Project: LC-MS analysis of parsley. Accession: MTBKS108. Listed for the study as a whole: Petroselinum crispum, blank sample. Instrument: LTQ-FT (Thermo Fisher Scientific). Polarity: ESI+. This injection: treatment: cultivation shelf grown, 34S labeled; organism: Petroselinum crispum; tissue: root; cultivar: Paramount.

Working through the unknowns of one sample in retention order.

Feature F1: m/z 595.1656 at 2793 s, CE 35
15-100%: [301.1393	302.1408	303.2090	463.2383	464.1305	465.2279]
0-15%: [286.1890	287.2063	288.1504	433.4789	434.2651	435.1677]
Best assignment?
Ion formula probably C27H31O15+. A better scan would help confirm this. Some main peaks are unassigned, so the spectrum may be mixed.

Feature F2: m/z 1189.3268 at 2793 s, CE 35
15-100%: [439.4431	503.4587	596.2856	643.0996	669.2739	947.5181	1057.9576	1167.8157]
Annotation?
Ion formula probably C54H61O30+. A better scan would help confirm this. Some main peaks are unassigned, so the spectrum may be mixed.

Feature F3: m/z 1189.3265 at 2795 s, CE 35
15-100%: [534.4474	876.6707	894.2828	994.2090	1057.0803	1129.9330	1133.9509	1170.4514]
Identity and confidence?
Ion formula probably C54H61O30+. A better scan would help confirm this. Some main peaks are unassigned, so the spectrum may be mixed.

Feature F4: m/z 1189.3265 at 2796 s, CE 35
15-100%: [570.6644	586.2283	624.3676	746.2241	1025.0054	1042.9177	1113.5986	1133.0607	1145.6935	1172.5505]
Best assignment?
Ion formula probably C54H61O30+. A better scan would help confirm this. Some main peaks are unassigned, so the spectrum may be mixed.

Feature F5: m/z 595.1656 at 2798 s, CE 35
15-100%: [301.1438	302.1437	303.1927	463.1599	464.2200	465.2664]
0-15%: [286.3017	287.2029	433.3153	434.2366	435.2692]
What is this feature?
Ion formula probably C27H31O15+. A better scan would help confirm this. Some main peaks are unassigned, so the spectrum may be mixed.

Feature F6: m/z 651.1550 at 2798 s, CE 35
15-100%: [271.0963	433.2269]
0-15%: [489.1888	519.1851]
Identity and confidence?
Ion formula probably C29H31O17+. A better scan would help confirm this. Estimated probability 0.90.
Peak assignments: 271.0963 = C16H15O4+
Structure candidates, most likely first: Apigenin 7-O-(6''-malonyl-apiosyl-glucoside), O=C(O)CC(=O)OCC1OC(OCC2OC(Oc3cc(O)c4c(=O)cc(-c5ccc(O)cc5)oc4c3)C(O)C(O)C2O)C(O)C1O as [M+H]+, p=0.15; O=C(O)CC(=O)OCC1OC(Oc2cc3c(O)cc(O)cc3[o+]c2-c2ccc(O)cc2)C(OC2OCC(O)C(O)C2O)C(O)C1O as [M]+, p=0.11; Malonylapiin, O=C(O)CC(=O)OCC1OC(Oc2cc(O)c3c(=O)cc(-c4ccc(O)cc4)oc3c2)C(OC2OCC(O)(CO)C2O)C(O)C1O as [M+H]+, p=0.09; something else, p=0.65

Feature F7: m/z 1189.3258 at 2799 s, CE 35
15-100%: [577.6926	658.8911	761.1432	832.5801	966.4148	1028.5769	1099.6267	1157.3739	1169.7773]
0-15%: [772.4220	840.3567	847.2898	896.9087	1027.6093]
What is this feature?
Ion formula probably C54H61O30+. A better scan would help confirm this. Some main peaks are unassigned, so the spectrum may be mixed.

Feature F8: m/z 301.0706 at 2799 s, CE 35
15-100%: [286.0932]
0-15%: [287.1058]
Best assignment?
Ion formula C16H13O6+; adduct and structure open. Possibly formed in the source. Some main peaks are unassigned, so the spectrum may be mixed.

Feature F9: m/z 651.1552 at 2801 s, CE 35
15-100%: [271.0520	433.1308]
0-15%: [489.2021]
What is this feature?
Ion formula probably C29H31O17+. A better scan would help confirm this.

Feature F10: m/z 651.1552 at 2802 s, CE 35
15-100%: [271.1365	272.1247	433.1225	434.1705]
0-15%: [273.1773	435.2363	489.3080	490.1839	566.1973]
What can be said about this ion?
Ion formula probably C29H31O17+. A better scan would help confirm this.

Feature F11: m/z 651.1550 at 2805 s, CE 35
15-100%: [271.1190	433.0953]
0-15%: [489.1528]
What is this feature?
Ion formula probably C29H31O17+. A better scan would help confirm this.

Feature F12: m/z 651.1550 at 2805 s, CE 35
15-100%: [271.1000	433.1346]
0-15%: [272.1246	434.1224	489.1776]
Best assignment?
Ion formula probably C29H31O17+. A better scan would help confirm this.

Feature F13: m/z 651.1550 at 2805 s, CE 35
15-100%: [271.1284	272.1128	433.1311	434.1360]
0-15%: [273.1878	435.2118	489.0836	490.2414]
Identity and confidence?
Ion formula probably C29H31O17+. A better scan would help confirm this.

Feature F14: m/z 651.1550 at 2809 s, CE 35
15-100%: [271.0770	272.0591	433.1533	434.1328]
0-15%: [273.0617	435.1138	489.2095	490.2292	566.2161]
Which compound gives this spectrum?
Ion formula probably C29H31O17+. A better scan would help confirm this.

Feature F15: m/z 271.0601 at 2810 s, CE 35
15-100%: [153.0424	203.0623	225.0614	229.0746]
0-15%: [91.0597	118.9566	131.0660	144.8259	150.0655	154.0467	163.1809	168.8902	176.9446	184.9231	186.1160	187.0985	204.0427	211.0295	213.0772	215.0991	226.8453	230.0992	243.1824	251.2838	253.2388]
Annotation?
Ion formula probably C15H11O5+. Possibly formed in the source. Some main peaks are unassigned, so the spectrum may be mixed.

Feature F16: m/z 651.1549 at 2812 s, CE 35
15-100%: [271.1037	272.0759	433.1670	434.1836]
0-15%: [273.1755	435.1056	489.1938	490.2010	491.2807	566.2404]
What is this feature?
Ion formula probably C29H31O17+. A better scan would help confirm this.

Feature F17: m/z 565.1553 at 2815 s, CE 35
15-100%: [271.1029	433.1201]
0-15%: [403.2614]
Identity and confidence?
Ion formula probably C26H29O14+. A better scan would help confirm this. Estimated probability 0.88.
Peak assignments: 271.1029 = C9H19O9+
Structure candidates for C26H28O14 [M+H]+, most likely first: CC(=O)OCC1OC(OC2=CC(=O)c3c(O)c(C)c(C)c(O)c3C2=O)C(OC(C)=O)C(OC(C)=O)C1OC(C)=O, p=0.15; something else, p=0.85

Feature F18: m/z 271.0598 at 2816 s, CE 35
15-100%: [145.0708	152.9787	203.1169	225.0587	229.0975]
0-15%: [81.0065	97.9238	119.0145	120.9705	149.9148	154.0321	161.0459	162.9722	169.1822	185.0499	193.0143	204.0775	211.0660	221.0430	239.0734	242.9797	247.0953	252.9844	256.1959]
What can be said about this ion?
Ion formula probably C15H11O5+. Possibly formed in the source. Some main peaks are unassigned, so the spectrum may be mixed.

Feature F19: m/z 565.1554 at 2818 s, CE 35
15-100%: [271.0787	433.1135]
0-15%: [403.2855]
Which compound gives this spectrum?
Ion formula probably C26H29O14+. A better scan would help confirm this.
